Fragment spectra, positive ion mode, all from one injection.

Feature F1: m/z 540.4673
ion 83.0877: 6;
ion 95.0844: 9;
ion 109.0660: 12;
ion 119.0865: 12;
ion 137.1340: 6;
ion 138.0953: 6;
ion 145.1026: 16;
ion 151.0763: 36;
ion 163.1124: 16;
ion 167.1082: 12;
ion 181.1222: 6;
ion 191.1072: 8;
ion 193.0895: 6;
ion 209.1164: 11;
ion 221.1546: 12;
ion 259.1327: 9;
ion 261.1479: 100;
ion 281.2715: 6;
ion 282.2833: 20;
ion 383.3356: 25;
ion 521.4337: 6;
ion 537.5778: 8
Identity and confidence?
Best ion formula, uncertain: C32H62NO5+. This ion alone may not settle the call. (p = 0.81). Elutes at 9.9 min.
Annotated peaks: 282.2833 = C18H36NO+ | 261.1479 = C16H21O3+ | 221.1546 = C14H21O2+ | 209.1164 = C12H17O3+ | 191.1072 = C12H15O2+ | 181.1222 = C11H17O2+ | 167.1082 = C10H15O2+ | 163.1124 = C11H15O+ | 151.0763 = C9H11O2+ | 145.1026 = C11H13+ | 137.1340 = C10H17+ | 119.0865 = C9H11+ | 109.0660 = C7H9O+ | 95.0844 = C7H11+ | 83.0877 = C6H11+

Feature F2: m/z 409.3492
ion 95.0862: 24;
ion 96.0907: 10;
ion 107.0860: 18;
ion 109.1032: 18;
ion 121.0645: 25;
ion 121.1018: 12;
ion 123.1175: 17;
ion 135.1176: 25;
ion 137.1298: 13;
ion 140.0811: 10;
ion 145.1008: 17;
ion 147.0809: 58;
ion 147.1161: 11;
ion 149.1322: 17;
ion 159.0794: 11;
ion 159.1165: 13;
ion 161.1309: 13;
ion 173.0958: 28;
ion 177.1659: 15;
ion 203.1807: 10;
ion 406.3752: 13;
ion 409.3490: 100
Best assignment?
Ranked ion formulas (unconfirmed): C29H45O+, score 0.56. Under C29H45O+: assigned ions: 203.1807 C15H23+, 177.1659 C13H21+, 173.0958 C12H13O+, 159.1165 C12H15+, 159.0794 C11H11O+, 149.1322 C11H17+, 147.1161 C11H15+, 147.0809 C10H11O+, 145.1008 C11H13+, 135.1176 C10H15+, 123.1175 C9H15+, 121.1018 C9H13+, 121.0645 C8H9O+, 109.1032 C8H13+, 107.0860 C8H11+, 95.0862 C7H11+. Elutes at 10.3 min.

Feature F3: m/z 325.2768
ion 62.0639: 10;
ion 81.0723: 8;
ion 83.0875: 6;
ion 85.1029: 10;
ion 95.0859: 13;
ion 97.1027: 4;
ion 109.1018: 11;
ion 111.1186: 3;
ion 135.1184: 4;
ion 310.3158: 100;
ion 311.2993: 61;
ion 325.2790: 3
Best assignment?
Fragments with one fitting formula: 85.1029 C6H13+, 83.0875 C6H11+. Elutes at 8.2 min.

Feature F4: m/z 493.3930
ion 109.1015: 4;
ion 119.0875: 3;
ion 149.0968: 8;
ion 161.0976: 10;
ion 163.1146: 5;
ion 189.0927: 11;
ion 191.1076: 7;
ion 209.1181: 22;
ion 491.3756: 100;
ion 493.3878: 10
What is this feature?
Ranked ion formulas (unconfirmed): C30H53O5+, score 0.26; C27H57O5S+, score 0.11. Elutes at 9.5 min.

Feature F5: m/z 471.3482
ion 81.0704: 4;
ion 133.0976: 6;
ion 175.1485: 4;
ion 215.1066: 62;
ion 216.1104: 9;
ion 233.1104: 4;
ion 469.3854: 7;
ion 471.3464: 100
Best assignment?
Best ion formula, uncertain: C30H47O4+. (p = 0.72). Elutes at 9.7 min.
Annotated peaks: 471.3464 = precursor | 215.1066 = C14H15O2+ | 175.1485 = C13H19+ | 81.0704 = C6H9+

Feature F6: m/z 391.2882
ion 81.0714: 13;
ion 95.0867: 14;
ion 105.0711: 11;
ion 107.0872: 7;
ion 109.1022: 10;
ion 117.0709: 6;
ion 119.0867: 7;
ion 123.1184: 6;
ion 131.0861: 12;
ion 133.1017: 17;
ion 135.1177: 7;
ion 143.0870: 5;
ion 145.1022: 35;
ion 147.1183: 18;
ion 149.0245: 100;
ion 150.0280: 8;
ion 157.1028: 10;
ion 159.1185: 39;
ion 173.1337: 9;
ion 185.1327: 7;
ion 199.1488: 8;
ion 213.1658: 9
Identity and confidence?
Best ion formula, uncertain: C24H39O4+. Class: Steroids and steroid derivatives. (p = 0.80). Elutes at 9.3 min.
Annotated peaks: 213.1658 = C16H21+ | 199.1488 = C15H19+ | 185.1327 = C14H17+ | 173.1337 = C13H17+ | 159.1185 = C12H15+ | 157.1028 = C12H13+ | 149.0245 = C8H5O3+ | 147.1183 = C11H15+ | 145.1022 = C11H13+ | 143.0870 = C11H11+ | 135.1177 = C10H15+ | 133.1017 = C10H13+ | 131.0861 = C10H11+ | 123.1184 = C9H15+ | 119.0867 = C9H11+ | 117.0709 = C9H9+ | 109.1022 = C8H13+ | 107.0872 = C8H11+ | 105.0711 = C8H9+ | 95.0867 = C7H11+ | 81.0714 = C6H9+

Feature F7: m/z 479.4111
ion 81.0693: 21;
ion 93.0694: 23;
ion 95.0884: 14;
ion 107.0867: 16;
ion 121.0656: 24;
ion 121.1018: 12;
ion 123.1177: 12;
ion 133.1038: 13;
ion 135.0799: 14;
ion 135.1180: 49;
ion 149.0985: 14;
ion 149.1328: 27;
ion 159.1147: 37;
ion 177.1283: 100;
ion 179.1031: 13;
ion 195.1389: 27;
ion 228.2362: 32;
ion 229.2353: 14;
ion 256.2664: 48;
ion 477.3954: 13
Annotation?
Best ion formula, uncertain: C30H55O4+. (p = 0.56). Elutes at 10.3 min.
Possible structures for C30H54O4 [M+H]+ (probability): 25(R)-Hydroxyprotopanaxadiol, CC(C)(O)CCCC(C)(O)C1CCC2(C)C1C(O)CC1C3(C)CCC(O)C(C)(C)C3CCC12C (0.08) | CCCCCCCCCCCCCCCC(=O)OCCC1(C)CC(=O)C(O)C2CC(C)(C)CC21 (in silico) (0.03) | not listed (0.89)
Annotated peaks: 195.1389 = C12H19O2+ | 177.1283 = C12H17O+ | 149.1328 = C11H17+ | 135.1180 = C10H15+ | 135.0799 = C9H11O+ | 123.1177 = C9H15+ | 121.1018 = C9H13+ | 121.0656 = C8H9O+ | 107.0867 = C8H11+ | 93.0694 = C7H9+ | 81.0693 = C6H9+

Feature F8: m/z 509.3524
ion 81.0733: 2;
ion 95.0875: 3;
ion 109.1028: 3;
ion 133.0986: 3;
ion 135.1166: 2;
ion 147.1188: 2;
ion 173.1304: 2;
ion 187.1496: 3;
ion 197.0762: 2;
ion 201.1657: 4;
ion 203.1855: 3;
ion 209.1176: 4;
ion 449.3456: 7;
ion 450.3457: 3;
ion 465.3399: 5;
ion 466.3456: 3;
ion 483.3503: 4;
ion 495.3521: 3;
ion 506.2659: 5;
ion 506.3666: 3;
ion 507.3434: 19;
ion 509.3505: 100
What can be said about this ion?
Neutral losses: HNCO to 466.3456. Fragments with one fitting formula: 109.1028 C8H13+, 95.0875 C7H11+. Elutes at 8.5 min.

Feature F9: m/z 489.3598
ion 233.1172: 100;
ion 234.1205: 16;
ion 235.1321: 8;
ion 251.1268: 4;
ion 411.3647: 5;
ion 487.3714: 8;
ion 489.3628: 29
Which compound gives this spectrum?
Likely formula C28H50O5 ([M+Na]+, ion C28H50NaO5+). (p = 0.86). Elutes at 9.2 min.
Annotated peaks: 411.3647 = C27H48NaO+

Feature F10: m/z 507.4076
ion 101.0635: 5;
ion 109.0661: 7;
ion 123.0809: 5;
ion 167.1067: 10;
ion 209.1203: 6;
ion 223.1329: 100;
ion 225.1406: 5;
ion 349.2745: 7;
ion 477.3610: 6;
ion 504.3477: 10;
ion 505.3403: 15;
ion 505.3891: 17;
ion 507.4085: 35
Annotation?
Best ion formula, uncertain: C29H56NaO5+. A better scan would help confirm this. (p = 0.70). Elutes at 9.4 min.
Annotated peaks: 507.4085 = precursor | 477.3610 = C27H50NaO5+ | 349.2745 = C20H38NaO3+ | 209.1203 = C12H17O3+ | 123.0809 = C8H11O+ | 109.0661 = C7H9O+

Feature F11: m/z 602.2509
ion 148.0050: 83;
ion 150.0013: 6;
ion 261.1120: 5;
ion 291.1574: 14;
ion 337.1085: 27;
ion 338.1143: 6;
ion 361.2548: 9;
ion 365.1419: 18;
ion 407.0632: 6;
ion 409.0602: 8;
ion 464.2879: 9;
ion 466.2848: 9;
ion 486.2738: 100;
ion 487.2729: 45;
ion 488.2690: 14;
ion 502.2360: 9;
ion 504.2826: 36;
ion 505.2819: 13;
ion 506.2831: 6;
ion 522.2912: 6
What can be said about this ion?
Ion formula C26H45NNaO9S2+; adduct and structure open. Class: Steroids and steroid derivatives. (p = 0.99). Elutes at 4.3 min.
Annotated peaks: 522.2912 = C26H45NNaO6S+ | 504.2826 = C26H43NNaO5S+

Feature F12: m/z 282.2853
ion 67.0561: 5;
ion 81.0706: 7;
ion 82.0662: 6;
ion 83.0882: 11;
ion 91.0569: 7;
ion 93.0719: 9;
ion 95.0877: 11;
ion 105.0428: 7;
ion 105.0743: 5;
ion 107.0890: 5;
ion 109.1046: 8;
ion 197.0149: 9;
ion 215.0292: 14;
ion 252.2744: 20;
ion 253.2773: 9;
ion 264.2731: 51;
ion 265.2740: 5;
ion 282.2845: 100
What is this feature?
Neutral losses: H2O to 264.2731, CH2O to 252.2744. Fragments with one fitting formula: 82.0662 C5H8N+, 67.0561 C5H7+. Elutes at 6.3 min.

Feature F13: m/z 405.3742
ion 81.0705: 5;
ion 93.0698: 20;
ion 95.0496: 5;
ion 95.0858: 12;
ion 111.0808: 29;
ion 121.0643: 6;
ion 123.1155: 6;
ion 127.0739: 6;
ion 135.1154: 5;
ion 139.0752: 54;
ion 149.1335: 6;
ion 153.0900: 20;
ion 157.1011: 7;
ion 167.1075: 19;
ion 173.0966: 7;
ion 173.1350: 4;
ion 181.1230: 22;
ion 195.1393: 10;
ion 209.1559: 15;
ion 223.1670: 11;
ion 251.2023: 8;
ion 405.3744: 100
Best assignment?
Best ion formula, uncertain: C27H49O2+. A better scan would help confirm this. (p = 0.69). Elutes at 10.3 min.
Annotated peaks: 405.3744 = precursor | 251.2023 = C16H27O2+ | 209.1559 = C13H21O2+ | 195.1393 = C12H19O2+ | 181.1230 = C11H17O2+ | 173.1350 = C13H17+ | 167.1075 = C10H15O2+ | 157.1011 = C12H13+ | 153.0900 = C9H13O2+ | 149.1335 = C11H17+ | 139.0752 = C8H11O2+ | 135.1154 = C10H15+ | 127.0739 = C7H11O2+ | 123.1155 = C9H15+ | 121.0643 = C8H9O+ | 111.0808 = C7H11O+ | 95.0858 = C7H11+ | 95.0496 = C6H7O+ | 93.0698 = C7H9+ | 81.0705 = C6H9+

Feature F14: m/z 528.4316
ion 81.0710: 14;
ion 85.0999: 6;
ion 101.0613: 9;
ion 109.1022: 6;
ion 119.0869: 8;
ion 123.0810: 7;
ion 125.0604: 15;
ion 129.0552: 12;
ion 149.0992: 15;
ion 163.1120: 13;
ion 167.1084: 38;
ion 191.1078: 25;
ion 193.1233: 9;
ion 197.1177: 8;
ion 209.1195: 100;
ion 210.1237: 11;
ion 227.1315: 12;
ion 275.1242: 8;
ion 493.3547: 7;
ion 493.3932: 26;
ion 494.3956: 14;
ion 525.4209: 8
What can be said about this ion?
Neutral losses: H2O + NH3 to 493.3932. Fragments with one fitting formula: 109.1022 C8H13+, 85.0999 C6H13+, 81.0710 C6H9+. Ranked ion formulas (unconfirmed): C30H58NO6+, score 0.08. Elutes at 9.4 min.

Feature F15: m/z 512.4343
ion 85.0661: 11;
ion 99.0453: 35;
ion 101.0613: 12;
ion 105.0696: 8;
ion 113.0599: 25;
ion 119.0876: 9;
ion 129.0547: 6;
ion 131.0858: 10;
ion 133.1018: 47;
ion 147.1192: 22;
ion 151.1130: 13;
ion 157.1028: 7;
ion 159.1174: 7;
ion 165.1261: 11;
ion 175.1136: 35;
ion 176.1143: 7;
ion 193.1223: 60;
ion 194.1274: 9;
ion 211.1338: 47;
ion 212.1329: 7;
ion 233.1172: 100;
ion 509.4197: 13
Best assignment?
Likely formula C30H54O5 ([M+NH4]+, ion C30H58NO5+). (p = 0.73). Elutes at 9.7 min.
Annotated peaks: 233.1172 = C14H17O3+ | 211.1338 = C12H19O3+ | 193.1223 = C12H17O2+ | 175.1136 = C12H15O+ | 165.1261 = C11H17O+ | 159.1174 = C12H15+ | 157.1028 = C12H13+ | 151.1130 = C10H15O+ | 133.1018 = C10H13+ | 131.0858 = C10H11+ | 129.0547 = C6H9O3+ | 119.0876 = C9H11+ | 113.0599 = C6H9O2+ | 105.0696 = C8H9+ | 101.0613 = C5H9O2+ | 99.0453 = C5H7O2+ | 85.0661 = C5H9O+

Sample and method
Organism: Homo sapiens
Acquired on: maXis
Study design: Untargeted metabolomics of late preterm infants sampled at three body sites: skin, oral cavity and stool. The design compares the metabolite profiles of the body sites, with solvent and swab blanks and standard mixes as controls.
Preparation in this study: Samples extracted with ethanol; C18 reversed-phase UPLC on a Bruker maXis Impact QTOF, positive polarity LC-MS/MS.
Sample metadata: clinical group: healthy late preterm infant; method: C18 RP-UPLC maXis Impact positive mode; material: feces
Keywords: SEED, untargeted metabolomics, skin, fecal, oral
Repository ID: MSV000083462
